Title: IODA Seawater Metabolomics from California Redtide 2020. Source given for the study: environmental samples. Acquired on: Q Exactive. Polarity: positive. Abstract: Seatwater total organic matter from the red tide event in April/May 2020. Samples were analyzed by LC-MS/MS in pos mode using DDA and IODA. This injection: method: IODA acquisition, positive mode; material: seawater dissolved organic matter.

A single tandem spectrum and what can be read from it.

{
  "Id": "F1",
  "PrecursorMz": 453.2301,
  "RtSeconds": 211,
  "data": [[453.2304,100,"C19H34N4NaO7+ precursor"],[435.2202,69,"C19H32N4NaO6+ (loss of H2O)"],[86.0970,21,"C5H12N+"],[129.1024,7,"C6H13N2O+"],[136.0758,7,"C8H10NO+"],[120.0810,7,"C8H10N+"],[110.0716,7,"C5H8N3+"],[84.0814,6,"C5H10N+"],[209.1040,4,"C9H13N4O2+"],[84.0449,4,"C4H6NO+"],[116.0709,3,"C5H10NO2+"],[173.1284,3],[201.1236,2],[102.0554,2],[143.1180,2],[253.1179,2],[104.0533,1]]
}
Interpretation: C19H34N4NaO7+; most likely C19H34N4O7 as [M+Na]+. No structure assigned. This ion alone may not settle the call. Confidence 0.71.
